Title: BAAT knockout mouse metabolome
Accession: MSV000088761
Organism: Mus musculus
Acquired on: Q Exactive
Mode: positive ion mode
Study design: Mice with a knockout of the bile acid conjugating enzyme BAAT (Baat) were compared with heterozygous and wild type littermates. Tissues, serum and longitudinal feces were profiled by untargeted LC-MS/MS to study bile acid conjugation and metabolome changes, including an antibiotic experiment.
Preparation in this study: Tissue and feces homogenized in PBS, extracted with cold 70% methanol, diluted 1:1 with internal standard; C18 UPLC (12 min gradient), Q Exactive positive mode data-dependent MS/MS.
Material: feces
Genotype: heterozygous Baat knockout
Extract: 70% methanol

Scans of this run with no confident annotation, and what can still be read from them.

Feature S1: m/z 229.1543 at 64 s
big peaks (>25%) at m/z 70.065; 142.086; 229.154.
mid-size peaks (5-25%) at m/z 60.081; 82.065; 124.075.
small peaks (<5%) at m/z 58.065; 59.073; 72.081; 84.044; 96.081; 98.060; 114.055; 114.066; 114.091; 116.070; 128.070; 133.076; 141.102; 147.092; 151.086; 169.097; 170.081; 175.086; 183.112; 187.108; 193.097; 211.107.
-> [M]+ of C11H21N2O3; best candidate, uncertain: Tmap, CC(C(=O)N1CCCC1C(=O)[O-])[N+](C)(C)C. Class: Carboxylic acids and derivatives.
Peak formulas, by exact mass: 58.065 = C3H8N+ | 60.081 = C3H10N+ | 70.065 = C4H8N+ | 72.081 = C4H10N+ | 82.065 = C5H8N+ | 84.044 = C4H6NO+ | 114.055 = C5H8NO2+ | 114.091 = C6H12NO+ | 116.070 = C5H10NO2+ | 124.075 = C7H10NO+ | 128.070 = C6H10NO2+ | 133.076 = C8H9N2+ (C3H12O3 lost) | 141.102 = C7H13N2O+ (C4H8O2 lost) | 142.086 = C7H12NO2+ (C4H9NO lost) | 147.092 = C9H11N2+ (C2H10O3 lost) | 151.086 = C8H11N2O+ (C3H10O2 lost) | 170.081 = C8H12NO3+ (C3H9N lost) | 183.112 = C9H15N2O2+ (C2H6O lost) | 187.108 = C8H15N2O3+ (C3H6 lost) | 229.154 = C11H21N2O3+ precursor
Candidates for C11H20N2O3 [M]+, with the chance of each: Tmap, CC(C(=O)N1CCCC1C(=O)[O-])[N+](C)(C)C (0.66) | none of these (0.34)

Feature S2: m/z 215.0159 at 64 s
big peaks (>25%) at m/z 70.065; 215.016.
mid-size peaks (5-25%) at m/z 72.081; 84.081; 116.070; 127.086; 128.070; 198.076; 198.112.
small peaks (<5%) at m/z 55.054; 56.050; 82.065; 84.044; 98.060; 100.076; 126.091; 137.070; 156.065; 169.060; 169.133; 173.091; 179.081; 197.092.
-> No confident match or formula.

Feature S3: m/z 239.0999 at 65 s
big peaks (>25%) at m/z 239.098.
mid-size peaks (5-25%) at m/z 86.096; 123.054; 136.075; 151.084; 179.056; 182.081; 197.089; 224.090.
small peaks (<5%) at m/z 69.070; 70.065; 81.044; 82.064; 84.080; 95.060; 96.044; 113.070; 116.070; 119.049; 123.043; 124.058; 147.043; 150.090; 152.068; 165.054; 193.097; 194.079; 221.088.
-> Mass differences fit C2H2O to 197.089. Small ions: 96.044 C5H6NO+, 95.060 C5H7N2+, 86.096 C5H12N+, 84.080 C5H10N+, 81.044 C4H5N2+, 70.065 C4H8N+, 69.070 C5H9+. Commonly read as 86.096 (leucine or isoleucine immonium), 84.080 (lysine or pipecolate immonium), 70.065 (proline immonium), though other structures fit.

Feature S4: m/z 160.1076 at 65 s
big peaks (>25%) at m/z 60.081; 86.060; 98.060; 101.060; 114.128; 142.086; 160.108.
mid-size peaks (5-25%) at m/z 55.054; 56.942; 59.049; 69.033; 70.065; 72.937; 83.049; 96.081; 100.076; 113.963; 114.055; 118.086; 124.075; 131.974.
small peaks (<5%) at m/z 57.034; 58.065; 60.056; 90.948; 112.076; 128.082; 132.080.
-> Ion formula probably C6H14N3O2+.
Peak formulas, by exact mass: 55.054 = C4H7+ | 57.034 = C3H5O+ | 59.049 = C3H7O+ | 60.081 = C3H10N+ | 69.033 = C4H5O+ (C2H9N3O lost) | 70.065 = C4H8N+ (C2H6N2O2 lost) | 83.049 = C5H7O+ (CH7N3O lost) | 86.060 = C4H8NO+ (C2H6N2O lost) | 98.060 = C5H8NO+ (CH6N2O lost) | 100.076 = C5H10NO+ (CH4N2O lost) | 101.060 = C5H9O2+ (CH5N3 lost) | 114.055 = C5H8NO2+ (CH6N2 lost) | 118.086 = C5H12NO2+ (CH2N2 lost) | 160.108 = C6H14N3O2+ precursor
Candidates for C6H13N3O2 [M+H]+, with the chance of each: delta-guanidinovaleric acid, N=C(N)NCCCCC(=O)O (0.19) | 4-(diaminomethylideneamino)-2-methylbutanoic acid, CC(CCN=C(N)N)C(=O)O (0.03) | none of these (0.78)

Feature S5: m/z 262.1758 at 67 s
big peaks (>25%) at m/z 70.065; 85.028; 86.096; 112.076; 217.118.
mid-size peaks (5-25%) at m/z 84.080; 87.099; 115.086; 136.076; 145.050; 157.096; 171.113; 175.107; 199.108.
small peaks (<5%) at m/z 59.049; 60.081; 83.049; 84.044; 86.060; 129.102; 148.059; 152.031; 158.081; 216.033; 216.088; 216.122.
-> Ion formula probably C11H24N3O4+. Class: Carboxylic acids and derivatives.
Peak formulas, by exact mass: 60.081 = C3H10N+ | 70.065 = C4H8N+ | 84.044 = C4H6NO+ | 84.080 = C5H10N+ | 85.028 = C4H5O2+ | 86.060 = C4H8NO+ | 86.096 = C5H12N+ | 112.076 = C6H10NO+ | 115.086 = C5H11N2O+ | 129.102 = C6H13N2O+ | 136.076 = C8H10NO+ | 145.050 = C6H9O4+ | 157.096 = C7H13N2O2+ | 171.113 = C8H15N2O2+ (C3H9NO2 lost) | 175.107 = C7H15N2O3+ (C4H9NO lost) | 199.108 = C9H15N2O3+ (C2H9NO lost) | 216.122 = C10H18NO4+ (CH6N2 lost) | 217.118 = C9H17N2O4+ (C2H7N lost)

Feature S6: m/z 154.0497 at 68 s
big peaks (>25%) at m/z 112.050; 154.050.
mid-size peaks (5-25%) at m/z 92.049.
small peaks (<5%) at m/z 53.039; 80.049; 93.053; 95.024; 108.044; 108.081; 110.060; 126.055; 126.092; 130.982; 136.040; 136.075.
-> The ion is C7H8NO3+. May be an in-source fragment.

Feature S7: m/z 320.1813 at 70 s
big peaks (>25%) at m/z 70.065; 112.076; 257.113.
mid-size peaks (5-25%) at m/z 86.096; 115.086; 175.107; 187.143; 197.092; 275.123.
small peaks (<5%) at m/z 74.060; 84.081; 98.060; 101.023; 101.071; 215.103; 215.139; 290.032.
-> Ion formula probably C13H26N3O6+. Another ion of the same compound would help confirm this.
Peak formulas, by exact mass: 70.065 = C4H8N+ | 74.060 = C3H8NO+ | 84.081 = C5H10N+ | 86.096 = C5H12N+ | 112.076 = C6H10NO+ | 115.086 = C5H11N2O+ | 175.107 = C7H15N2O3+ | 187.143 = C9H19N2O2+ | 215.103 = C9H15N2O4+ | 215.139 = C10H19N2O3+ | 257.113 = C11H17N2O5+ (C2H9NO lost) | 275.123 = C11H19N2O6+ (C2H7N lost)

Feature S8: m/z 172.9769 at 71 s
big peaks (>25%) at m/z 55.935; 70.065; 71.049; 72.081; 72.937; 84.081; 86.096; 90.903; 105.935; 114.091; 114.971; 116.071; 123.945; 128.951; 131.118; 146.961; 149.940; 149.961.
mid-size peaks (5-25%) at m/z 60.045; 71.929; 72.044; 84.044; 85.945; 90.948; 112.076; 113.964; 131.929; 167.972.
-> Reads as inorganic or metal-containing ion.

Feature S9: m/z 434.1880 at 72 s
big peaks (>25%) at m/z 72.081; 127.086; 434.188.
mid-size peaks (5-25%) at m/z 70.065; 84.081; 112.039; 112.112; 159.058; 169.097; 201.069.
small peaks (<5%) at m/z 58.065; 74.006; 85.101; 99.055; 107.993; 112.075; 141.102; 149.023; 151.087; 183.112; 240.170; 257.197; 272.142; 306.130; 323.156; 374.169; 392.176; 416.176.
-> Ion formula probably C17H32N5O4S2+.
Peak formulas, by exact mass: 58.065 = C3H8N+ | 70.065 = C4H8N+ | 72.081 = C4H10N+ | 74.006 = C2H4NS+ | 84.081 = C5H10N+ | 85.101 = C6H13+ | 99.055 = C4H7N2O+ | 107.993 = C2H6NS2+ | 112.039 = C5H6NO2+ | 112.075 = C6H10NO+ | 112.112 = C7H14N+ | 127.086 = C6H11N2O+ | 141.102 = C7H13N2O+ | 149.023 = C8H5O3+ | 151.087 = C8H11N2O+ | 159.058 = C6H11N2OS+ | 169.097 = C8H13N2O2+ | 183.112 = C9H15N2O2+ | 240.170 = C12H22N3O2+ | 257.197 = C12H25N4O2+ | 272.142 = C12H22N3O2S+ | 306.130 = C12H24N3O2S2+ | 323.156 = C12H27N4O2S2+ | 434.188 = C17H32N5O4S2+ precursor

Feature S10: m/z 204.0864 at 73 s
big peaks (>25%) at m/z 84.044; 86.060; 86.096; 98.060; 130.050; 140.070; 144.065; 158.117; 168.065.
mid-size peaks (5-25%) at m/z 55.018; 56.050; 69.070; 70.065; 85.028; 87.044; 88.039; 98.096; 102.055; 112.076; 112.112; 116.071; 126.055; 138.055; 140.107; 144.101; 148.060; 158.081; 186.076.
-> Ion C8H14NO5+, likely [M+H]+ of C8H13NO5; structure open.
Peak formulas, by exact mass: 55.018 = C3H3O+ | 56.050 = C3H6N+ | 69.070 = C5H9+ | 70.065 = C4H8N+ | 84.044 = C4H6NO+ | 85.028 = C4H5O2+ | 86.060 = C4H8NO+ | 86.096 = C5H12N+ | 87.044 = C4H7O2+ | 88.039 = C3H6NO2+ | 98.060 = C5H8NO+ | 98.096 = C6H12N+ | 102.055 = C4H8NO2+ | 112.076 = C6H10NO+ (C2H4O4 lost) | 116.071 = C5H10NO2+ (C3H4O3 lost) | 126.055 = C6H8NO2+ (C2H6O3 lost) | 130.050 = C5H8NO3+ (C3H6O2 lost) | 138.055 = C7H8NO2+ (CH6O3 lost) | 140.070 = C7H10NO2+ (CH2O2 + H2O lost) | 144.065 = C6H10NO3+ (C2H4O2 lost) | 148.060 = C5H10NO4+ (C3H4O lost) | 158.081 = C7H12NO3+ (CH2O2 lost) | 168.065 = C8H10NO3+ (2 H2O lost) | 186.076 = C8H12NO4+ (H2O lost)
Candidates for C8H13NO5 [M+H]+, with the chance of each: 2-(propanoylamino)pentanedioic acid, CCC(=O)NC(CCC(=O)O)C(=O)O (0.24) | none of these (0.76)

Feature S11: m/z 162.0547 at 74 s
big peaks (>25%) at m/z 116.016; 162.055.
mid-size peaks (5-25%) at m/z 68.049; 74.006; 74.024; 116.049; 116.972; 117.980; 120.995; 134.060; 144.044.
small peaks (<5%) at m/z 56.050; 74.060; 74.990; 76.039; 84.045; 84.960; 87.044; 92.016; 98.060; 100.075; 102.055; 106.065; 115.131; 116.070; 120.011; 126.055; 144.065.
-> Ion C9H8NO2+, likely [M+H]+ of C9H7NO2; structure open.

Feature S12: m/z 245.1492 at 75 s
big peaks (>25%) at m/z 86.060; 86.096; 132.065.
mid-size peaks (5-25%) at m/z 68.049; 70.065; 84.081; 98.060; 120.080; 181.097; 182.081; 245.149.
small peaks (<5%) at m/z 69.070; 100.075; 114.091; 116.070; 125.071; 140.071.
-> [M+H]+ of C11H20N2O4; a weak lead is CC(C)CC(N)C(=O)N1CC(O)CC1C(=O)O or something close to it. Class: Carboxylic acids and derivatives.
Peak formulas, by exact mass: 68.049 = C4H6N+ | 69.070 = C5H9+ | 70.065 = C4H8N+ | 84.081 = C5H10N+ | 86.060 = C4H8NO+ | 86.096 = C5H12N+ | 98.060 = C5H8NO+ | 120.080 = C8H10N+ | 125.071 = C6H9N2O+ | 132.065 = C5H10NO3+ | 181.097 = C9H13N2O2+ (C2H8O2 lost) | 182.081 = C9H12NO3+ (C2H9NO lost) | 245.149 = C11H21N2O4+ precursor
Candidates for C11H20N2O4 [M+H]+, with the chance of each: CC(C)CC(N)C(=O)N1CC(O)CC1C(=O)O (0.68) | isoleucyl-hydroxyproline, CCC(C)C(N)C(=O)N1CC(O)CC1C(=O)O (0.13) | none of these (0.19)

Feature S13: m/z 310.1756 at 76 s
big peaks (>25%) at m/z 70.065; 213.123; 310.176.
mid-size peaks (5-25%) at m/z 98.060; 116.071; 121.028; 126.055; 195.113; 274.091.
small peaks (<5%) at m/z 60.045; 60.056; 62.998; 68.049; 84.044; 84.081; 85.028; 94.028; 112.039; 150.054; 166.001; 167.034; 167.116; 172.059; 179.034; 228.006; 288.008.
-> [M+H]+ of C15H23N3O4; probably Pro-Pro-Pro, O=C(O)C1CCCN1C(=O)C1CCCN1C(=O)C1CCCN1 or a near isomer. Class: Polypeptides.
Peak formulas, by exact mass: 68.049 = C4H6N+ | 70.065 = C4H8N+ | 98.060 = C5H8NO+ | 116.071 = C5H10NO2+ | 121.028 = C7H5O2+ | 126.055 = C6H8NO2+ | 167.034 = C8H7O4+ | 195.113 = C10H15N2O2+ | 213.123 = C10H17N2O3+ (C5H7NO lost) | 310.176 = C15H24N3O4+ precursor
Candidates for C15H23N3O4 [M+H]+, with the chance of each: Pro-Pro-Pro, O=C(O)C1CCCN1C(=O)C1CCCN1C(=O)C1CCCN1 (0.77) | none of these (0.23)

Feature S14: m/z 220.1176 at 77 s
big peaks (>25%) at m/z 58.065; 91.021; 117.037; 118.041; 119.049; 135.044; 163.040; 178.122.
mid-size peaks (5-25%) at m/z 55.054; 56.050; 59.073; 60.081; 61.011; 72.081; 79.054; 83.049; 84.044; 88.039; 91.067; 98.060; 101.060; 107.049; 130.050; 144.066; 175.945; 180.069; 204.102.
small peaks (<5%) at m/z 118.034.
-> Ion C9H18NO5+, likely [M+H]+ of C9H17NO5; structure open. A better scan would help confirm this.
Peak formulas, by exact mass: 55.054 = C4H7+ | 56.050 = C3H6N+ | 58.065 = C3H8N+ | 60.081 = C3H10N+ | 72.081 = C4H10N+ | 79.054 = C6H7+ | 83.049 = C5H7O+ | 84.044 = C4H6NO+ | 88.039 = C3H6NO2+ | 98.060 = C5H8NO+ | 101.060 = C5H9O2+ | 107.049 = C7H7O+ | 118.041 = C8H6O+• | 119.049 = C8H7O+ | 130.050 = C5H8NO3+ (C4H10O2 lost) | 135.044 = C8H7O2+ (CH11NO3 lost) | 144.066 = C6H10NO3+ (C3H8O2 lost)

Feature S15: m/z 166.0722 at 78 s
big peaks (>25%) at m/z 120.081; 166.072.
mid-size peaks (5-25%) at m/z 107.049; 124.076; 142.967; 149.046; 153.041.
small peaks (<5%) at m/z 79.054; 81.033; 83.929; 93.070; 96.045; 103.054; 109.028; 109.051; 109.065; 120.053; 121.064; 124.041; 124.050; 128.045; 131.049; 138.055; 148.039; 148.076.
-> Ion formula probably C6H8N5O+.
